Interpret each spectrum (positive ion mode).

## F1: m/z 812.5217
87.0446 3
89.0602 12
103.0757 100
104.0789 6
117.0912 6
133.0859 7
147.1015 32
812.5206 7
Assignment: Tentatively COCCOCCOCCOCCOCCOCCOCCOCCOCCOCCOCCOCCOCCOCCOCCOCCOCCOC (C36H74O18, [M+NH4]+). Class: Organooxygen compounds. Confidence 0.58. Eluted at 207 s.
Peaks: 812.5206 C36H78NO18+ (precursor); 147.1015 C7H15O3+; 133.0859 C6H13O3+; 117.0912 C6H13O2+; 103.0757 C5H11O2+; 89.0602 C4H9O2+
Chance of each structure for C36H74O18 [M+NH4]+: COCCOCCOCCOCCOCCOCCOCCOCCOCCOCCOCCOCCOCCOCCOCCOCCOCCOC (58%); COCCOCCOCCOCCOCCOCC(COCCOCCOCCOCCOCCOC)OCCOCCOCCOCCOCCOC (5%); none of these (37%)

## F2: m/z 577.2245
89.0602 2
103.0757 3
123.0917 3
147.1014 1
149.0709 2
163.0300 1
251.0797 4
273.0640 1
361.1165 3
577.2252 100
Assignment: Low-mass fragments fit 123.0917 C7H11N2+, 89.0602 C4H9O2+. Possible markers: 89.0602 (polyethylene glycol unit). Formula: undetermined. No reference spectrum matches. Eluted at 209 s.

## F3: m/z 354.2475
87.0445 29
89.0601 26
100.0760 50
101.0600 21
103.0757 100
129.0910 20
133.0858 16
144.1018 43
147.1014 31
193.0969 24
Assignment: Ion formula probably C16H36NO7+. This scan alone may not settle the call. Confidence 0.87. Eluted at 193 s.
Peaks: 147.1014 C7H15O3+; 133.0858 C6H13O3+; 129.0910 C7H13O2+; 103.0757 C5H11O2+; 101.0600 C5H9O2+; 89.0601 C4H9O2+; 87.0445 C4H7O2+

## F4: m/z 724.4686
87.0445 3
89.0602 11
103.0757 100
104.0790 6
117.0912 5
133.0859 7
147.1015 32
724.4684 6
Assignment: Tentatively COCCOCCOCCOCCOCCOCCOCCOCCOCCOCCOCCOCCOCCOCCOCCOC (C32H66O16, [M+NH4]+). Class: Organooxygen compounds. Confidence 0.67. Eluted at 201 s.
Peaks: 724.4684 C32H70NO16+ (precursor); 147.1015 C7H15O3+; 133.0859 C6H13O3+; 117.0912 C6H13O2+; 103.0757 C5H11O2+; 89.0602 C4H9O2+
Chance of each structure for C32H66O16 [M+NH4]+: COCCOCCOCCOCCOCCOCCOCCOCCOCCOCCOCCOCCOCCOCCOCCOC (67%); none of these (33%)

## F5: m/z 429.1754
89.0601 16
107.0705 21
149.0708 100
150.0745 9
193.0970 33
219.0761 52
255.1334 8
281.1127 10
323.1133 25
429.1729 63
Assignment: Ion formula probably C18H30NaO10+. Another ion of the same compound would help confirm this. Eluted at 193 s.

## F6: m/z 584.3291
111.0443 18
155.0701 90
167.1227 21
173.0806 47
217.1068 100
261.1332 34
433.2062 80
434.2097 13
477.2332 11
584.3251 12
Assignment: Ion C26H50NO13+, likely [M+NH4]+ of C26H46O13; structure open. Confidence 0.71. Eluted at 210 s.
Peaks: 584.3251 C26H50NO13+ (precursor); 261.1332 C12H21O6+; 217.1068 C10H17O5+; 173.0806 C8H13O4+; 111.0443 C6H7O2+
Chance of each structure for C26H46O13 [M+NH4]+: CCOCCOCCOC(=O)CCCCC(=O)OCCOCCOC(=O)CCCCC(=O)OCCOCCO (in silico) (12%); none of these (88%)

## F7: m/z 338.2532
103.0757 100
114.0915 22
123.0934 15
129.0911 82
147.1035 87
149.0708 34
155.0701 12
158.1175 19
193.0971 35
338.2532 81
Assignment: Ion formula probably C16H36NO6+. Another ion of the same compound would help confirm this. Confidence 0.75. Eluted at 209 s.
Peaks: 338.2532 C16H36NO6+ (precursor); 158.1175 C8H16NO2+; 147.1035 C10H13N+•; 129.0911 C7H13O2+; 114.0915 C6H12NO+; 103.0757 C5H11O2+

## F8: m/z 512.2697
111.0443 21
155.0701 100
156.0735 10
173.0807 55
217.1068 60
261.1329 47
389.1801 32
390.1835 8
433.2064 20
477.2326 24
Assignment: Ion formula probably C22H42NO12+. Confidence 0.55. Eluted at 204 s.
Peaks: 477.2326 C22H37O11+ (H2O + NH3 lost); 433.2064 C20H33O10+ (C2H9NO2 lost); 261.1329 C12H21O6+; 217.1068 C10H17O5+; 173.0807 C8H13O4+; 111.0443 C6H7O2+
Chance of each structure for C22H38O12 [M+NH4]+: O=C(CCCCC(=O)OCCOC(=O)CCCCC(=O)OCCOCCO)OCCOCCO (in silico) (15%); none of these (85%)

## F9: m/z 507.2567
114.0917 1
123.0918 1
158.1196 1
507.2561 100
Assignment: Composition C22H44KO10+; not identified further. Another ion of the same compound would help confirm this. Eluted at 204 s.

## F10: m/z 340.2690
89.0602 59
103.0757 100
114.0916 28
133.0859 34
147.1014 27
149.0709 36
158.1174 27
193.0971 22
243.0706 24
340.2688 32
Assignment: Ion formula probably C16H38NO6+. Confidence 0.76. Eluted at 194 s.
Peaks: 340.2688 C16H38NO6+ (precursor); 158.1174 C8H16NO2+; 147.1014 C7H15O3+; 133.0859 C6H13O3+; 103.0757 C5H11O2+; 89.0602 C4H9O2+

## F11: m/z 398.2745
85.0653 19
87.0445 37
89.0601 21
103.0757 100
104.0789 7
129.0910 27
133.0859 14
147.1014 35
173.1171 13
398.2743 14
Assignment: Tentatively C=CCOCCOCCOCCOCCOCCOCCOCCOC (C18H36O8, [M+NH4]+). Class: Organooxygen compounds. Confidence 0.69. Eluted at 194 s.
Peaks: 398.2743 C18H40NO8+ (precursor); 173.1171 C9H17O3+; 147.1014 C7H15O3+; 133.0859 C6H13O3+; 129.0910 C7H13O2+; 103.0757 C5H11O2+; 89.0601 C4H9O2+; 87.0445 C4H7O2+; 85.0653 C5H9O+
Chance of each structure for C18H36O8 [M+NH4]+: C=CCOCCOCCOCCOCCOCCOCCOCCOC (69%); none of these (31%)

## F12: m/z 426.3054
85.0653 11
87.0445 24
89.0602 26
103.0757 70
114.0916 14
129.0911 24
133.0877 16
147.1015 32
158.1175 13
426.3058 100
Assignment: Ion formula probably C20H44NO8+. Another ion of the same compound would help confirm this. Confidence 0.72. Eluted at 196 s.
Peaks: 426.3058 C20H44NO8+ (precursor); 158.1175 C8H16NO2+; 147.1015 C7H15O3+; 129.0911 C7H13O2+; 114.0916 C6H12NO+; 103.0757 C5H11O2+; 89.0602 C4H9O2+; 87.0445 C4H7O2+; 85.0653 C5H9O+

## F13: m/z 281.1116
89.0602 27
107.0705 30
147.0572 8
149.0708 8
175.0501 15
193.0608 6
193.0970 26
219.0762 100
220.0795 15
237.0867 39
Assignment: Ion formula probably C13H17N2O5+. This scan alone may not settle the call. Confidence 0.79. Eluted at 195 s.
Peaks: 237.0867 C11H13N2O4+ (C2H4O lost); 219.0762 C11H11N2O3+ (C2H6O2 lost); 193.0970 C10H13N2O2+ (C3H4O3 lost); 193.0608 C9H9N2O3+ (C4H8O2 lost); 175.0501 C9H7N2O2+; 149.0708 C8H9N2O+; 107.0705 C4H11O3+; 89.0602 C4H9O2+
Chance of each structure: Cc1ccc(NC(=O)OCCO)cc1NC(=O)OCCO as [M+H-H2O]+ (24%); C=COC(=O)Nc1cc(NC(=O)OCCO)ccc1C as [M+H]+ (in silico) (3%); none of these (73%)

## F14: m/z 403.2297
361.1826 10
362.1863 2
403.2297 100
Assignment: Ion C18H36NaO8+, likely [M+Na]+ of C18H36O8; structure open. Class: Organooxygen compounds. Another ion of the same compound would help confirm this. Confidence 0.90. Eluted at 194 s.
Peaks: 403.2297 C18H36NaO8+ (precursor); 361.1826 C15H30NaO8+ (C3H6 lost)

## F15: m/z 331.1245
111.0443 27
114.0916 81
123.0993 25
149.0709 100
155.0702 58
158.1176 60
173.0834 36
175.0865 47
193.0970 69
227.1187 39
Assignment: Formula: undetermined. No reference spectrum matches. Eluted at 207 s.

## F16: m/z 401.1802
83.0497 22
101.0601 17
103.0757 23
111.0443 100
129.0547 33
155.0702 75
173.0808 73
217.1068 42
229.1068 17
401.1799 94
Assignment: Ion formula probably C17H30NaO9+. Another ion of the same compound would help confirm this. Confidence 0.63. Eluted at 209 s.
Peaks: 401.1799 C17H30NaO9+ (precursor); 217.1068 C10H17O5+; 173.0808 C8H13O4+; 129.0547 C6H9O3+; 111.0443 C6H7O2+; 103.0757 C5H11O2+; 101.0601 C5H9O2+; 83.0497 C5H7O+

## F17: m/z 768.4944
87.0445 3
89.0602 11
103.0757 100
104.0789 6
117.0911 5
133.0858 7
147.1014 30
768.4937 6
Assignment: Tentatively COCCOCCOCCOCCOCCOCCOCCOCCOCCOCCOCCOCCOCCOCCOCCOCCOC (C34H70O17, [M+NH4]+). Class: Organooxygen compounds. Confidence 0.64. Eluted at 204 s.
Peaks: 768.4937 C34H74NO17+ (precursor); 147.1014 C7H15O3+; 133.0858 C6H13O3+; 117.0911 C6H13O2+; 103.0757 C5H11O2+; 89.0602 C4H9O2+
Chance of each structure for C34H70O17 [M+NH4]+: COCCOCCOCCOCCOCCOCCOCCOCCOCCOCCOCCOCCOCCOCCOCCOCCOC (64%); none of these (36%)

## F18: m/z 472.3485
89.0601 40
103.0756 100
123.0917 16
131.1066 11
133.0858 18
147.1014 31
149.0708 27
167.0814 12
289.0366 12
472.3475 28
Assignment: Ion C22H50NO9+, likely [M+NH4]+ of C22H46O9; structure open. Class: Organooxygen compounds. Confidence 0.88. Eluted at 211 s.
Peaks: 472.3475 C22H50NO9+ (precursor); 147.1014 C7H15O3+; 133.0858 C6H13O3+; 131.1066 C7H15O2+; 103.0756 C5H11O2+; 89.0601 C4H9O2+
Chance of each structure for C22H46O9 [M+NH4]+: CC(C)OCCOCCOCCOCCOCCOCCOCCOCCOC(C)C (9%); CCC(C)COCCOCCOCCOCCOCCOCCOCCOCCOC (9%); CCCCCOCCOCCOCCOCCOCCOCCOCCOCCOC (7%); none of these (75%)

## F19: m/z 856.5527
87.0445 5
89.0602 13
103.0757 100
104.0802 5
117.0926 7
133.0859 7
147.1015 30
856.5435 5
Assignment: Tentatively COCCOCCOCCOCCOCCOCCOCCOCCOCCOCCOCCOCCOCCOCCOCCOCCOCCOCCOC (C38H78O19, [M+NH4]+). Class: Organooxygen compounds. Confidence 0.66. Eluted at 210 s.
Peaks: 856.5435 C38H82NO19+ (precursor); 147.1015 C7H15O3+; 133.0859 C6H13O3+; 103.0757 C5H11O2+; 89.0602 C4H9O2+; 87.0445 C4H7O2+
Chance of each structure for C38H78O19 [M+NH4]+: COCCOCCOCCOCCOCCOCCOCCOCCOCCOCCOCCOCCOCCOCCOCCOCCOCCOCCOC (66%); none of these (34%)

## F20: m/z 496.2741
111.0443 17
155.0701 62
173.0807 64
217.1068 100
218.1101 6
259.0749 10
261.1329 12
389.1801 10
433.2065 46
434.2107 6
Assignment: Ion C22H42NO11+, likely [M+NH4]+ of C22H38O11; structure open. Confidence 0.83. Eluted at 199 s.
Peaks: 433.2065 C20H33O10+ (C2H9NO lost); 261.1329 C12H21O6+; 259.0749 C18H11O2+; 217.1068 C10H17O5+; 173.0807 C8H13O4+; 111.0443 C6H7O2+

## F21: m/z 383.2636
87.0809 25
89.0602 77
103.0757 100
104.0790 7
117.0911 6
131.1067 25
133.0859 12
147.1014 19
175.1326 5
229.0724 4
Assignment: Tentatively CCCOCCOCCOCCOCCOCCOCCOCCOC (C18H38O8, [M+H]+). Class: Organooxygen compounds. Confidence 0.52. Eluted at 207 s.
Peaks: 175.1326 C9H19O3+; 147.1014 C7H15O3+; 133.0859 C6H13O3+; 131.1067 C7H15O2+; 117.0911 C6H13O2+; 103.0757 C5H11O2+; 89.0602 C4H9O2+; 87.0809 C5H11O+
Chance of each structure for C18H38O8 [M+H]+: CCCOCCOCCOCCOCCOCCOCCOCCOC (52%); COCCOCCOCCOCCOCCOCCOCCOC(C)C (13%); none of these (35%)

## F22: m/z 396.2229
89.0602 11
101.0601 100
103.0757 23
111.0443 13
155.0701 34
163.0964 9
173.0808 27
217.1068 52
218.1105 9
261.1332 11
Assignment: Ion formula probably C17H34NO9+. Another ion of the same compound would help confirm this. Confidence 0.87. Eluted at 211 s.
Peaks: 261.1332 C12H21O6+; 217.1068 C10H17O5+; 173.0808 C8H13O4+; 163.0964 C7H15O4+; 111.0443 C6H7O2+; 103.0757 C5H11O2+; 101.0601 C5H9O2+; 89.0602 C4H9O2+

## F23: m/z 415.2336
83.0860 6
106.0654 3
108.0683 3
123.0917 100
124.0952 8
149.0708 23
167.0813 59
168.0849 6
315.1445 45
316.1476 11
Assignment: Ion formula probably C22H31N4O4+. Confidence 0.78. Eluted at 203 s.
Peaks: 315.1445 C16H19N4O3+; 167.0813 C8H11N2O2+; 149.0708 C8H9N2O+; 123.0917 C7H11N2+; 83.0860 C6H11+

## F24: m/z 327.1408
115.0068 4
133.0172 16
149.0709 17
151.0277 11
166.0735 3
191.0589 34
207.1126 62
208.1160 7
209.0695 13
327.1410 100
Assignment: Probably not a sample metabolite as such: calcium adduct ion, CaC14H27N2O2S+. Confidence 0.51. Eluted at 208 s.

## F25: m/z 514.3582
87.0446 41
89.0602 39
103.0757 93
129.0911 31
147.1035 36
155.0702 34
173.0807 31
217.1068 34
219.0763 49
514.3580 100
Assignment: Low-mass fragments fit 89.0602 C4H9O2+, 87.0446 C4H7O2+. Possible markers: 89.0602 (polyethylene glycol unit). Formula: undetermined. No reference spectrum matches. Eluted at 206 s.

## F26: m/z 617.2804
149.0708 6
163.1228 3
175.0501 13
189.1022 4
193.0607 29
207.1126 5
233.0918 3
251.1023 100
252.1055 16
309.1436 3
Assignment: Ion formula probably C30H41N4O10+. Class: Benzene and substituted derivatives. Confidence 0.84. Eluted at 208 s.
Peaks: 251.1023 C12H15N2O4+; 207.1126 C11H15N2O2+; 193.0607 C9H9N2O3+; 189.1022 C11H13N2O+; 175.0501 C9H7N2O2+; 149.0708 C8H9N2O+

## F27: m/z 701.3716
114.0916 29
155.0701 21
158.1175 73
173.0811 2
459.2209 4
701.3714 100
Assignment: Composition C30H62KO15+; not identified further. Another ion of the same compound would help confirm this. Eluted at 197 s.

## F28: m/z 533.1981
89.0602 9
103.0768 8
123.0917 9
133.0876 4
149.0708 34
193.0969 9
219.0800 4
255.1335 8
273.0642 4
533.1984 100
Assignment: Low-mass fragments fit 123.0917 C7H11N2+, 89.0602 C4H9O2+. Possible markers: 89.0602 (polyethylene glycol unit). Formula candidates: C22H33N2O13+, score 0.14. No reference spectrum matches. Eluted at 205 s.

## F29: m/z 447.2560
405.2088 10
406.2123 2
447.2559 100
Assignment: Ion C20H40NaO9+, likely [M+Na]+ of C20H40O9; structure open. Another ion of the same compound would help confirm this. Confidence 0.87. Eluted at 200 s.
Peaks: 447.2559 C20H40NaO9+ (precursor); 405.2088 C17H34NaO9+ (C3H6 lost)

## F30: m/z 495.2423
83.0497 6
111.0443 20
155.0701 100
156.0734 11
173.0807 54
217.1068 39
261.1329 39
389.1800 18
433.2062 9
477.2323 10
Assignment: Ion formula probably C22H39O12+. Another ion of the same compound would help confirm this. Confidence 0.69. Eluted at 205 s.
Peaks: 477.2323 C22H37O11+ (H2O lost); 433.2062 C20H33O10+ (C2H6O2 lost); 389.1800 C18H29O9+; 261.1329 C12H21O6+; 217.1068 C10H17O5+; 173.0807 C8H13O4+; 111.0443 C6H7O2+; 83.0497 C5H7O+

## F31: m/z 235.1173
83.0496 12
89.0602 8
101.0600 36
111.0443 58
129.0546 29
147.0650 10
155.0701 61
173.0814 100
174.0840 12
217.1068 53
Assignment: [M+H]+ of C10H18O6; a weak lead is 6-[2-(2-hydroxyethoxy)ethoxy]-6-oxohexanoic acid, O=C(O)CCCCC(=O)OCCOCCO or something close to it. Class: Hydroxy acids and derivatives. Confidence 0.51. Eluted at 201 s.
Peaks: 217.1068 C10H17O5+ (H2O lost); 173.0814 C8H13O4+ (C2H6O2 lost); 147.0650 C6H11O4+ (C4H8O2 lost); 129.0546 C6H9O3+; 111.0443 C6H7O2+; 101.0600 C5H9O2+; 89.0602 C4H9O2+; 83.0496 C5H7O+
Chance of each structure for C10H18O6 [M+H]+: 6-[2-(2-hydroxyethoxy)ethoxy]-6-oxohexanoic acid, O=C(O)CCCCC(=O)OCCOCCO (33%); bis(2-hydroxyethyl) hexanedioate, O=C(CCCCC(=O)OCCO)OCCO (18%); none of these (49%)

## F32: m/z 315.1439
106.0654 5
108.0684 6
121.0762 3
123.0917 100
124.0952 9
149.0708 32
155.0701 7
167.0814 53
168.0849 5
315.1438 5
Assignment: Low-mass fragments fit 123.0917 C7H11N2+, 106.0654 C7H8N+. Formula candidates: C16H19N4O3+, score 0.26. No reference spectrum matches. Eluted at 203 s.

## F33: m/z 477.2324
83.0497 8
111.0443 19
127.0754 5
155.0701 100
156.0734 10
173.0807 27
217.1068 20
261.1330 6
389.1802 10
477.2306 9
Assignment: Ion C22H37O11+, likely [M+H]+ of C22H36O11; structure open. Confidence 0.79. Eluted at 204 s.
Peaks: 477.2306 C22H37O11+ (precursor); 389.1802 C18H29O9+ (C4H8O2 lost); 261.1330 C12H21O6+; 217.1068 C10H17O5+; 173.0807 C8H13O4+; 127.0754 C7H11O2+; 111.0443 C6H7O2+; 83.0497 C5H7O+
Chance of each structure for C22H36O11 [M+H]+: O=C1CCCCC(=O)OCCOCCOC(=O)CCCCC(=O)OCCOCCOCCO1 (in silico) (20%); none of these (80%)

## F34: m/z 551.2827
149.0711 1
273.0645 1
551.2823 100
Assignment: Composition C24H48KO11+; not identified further. Another ion of the same compound would help confirm this. Eluted at 210 s.

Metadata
Organism: Homo sapiens
Acquired on: Q Exactive
Study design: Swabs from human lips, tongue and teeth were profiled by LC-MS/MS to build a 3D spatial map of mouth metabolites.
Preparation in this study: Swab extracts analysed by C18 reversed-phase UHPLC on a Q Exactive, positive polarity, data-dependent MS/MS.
Material: mouth swab
Method: C18 RP-UHPLC, Q Exactive, positive mode
Title: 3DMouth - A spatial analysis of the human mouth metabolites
Keywords: Human, Swab, Mouth, Teeth
Accession: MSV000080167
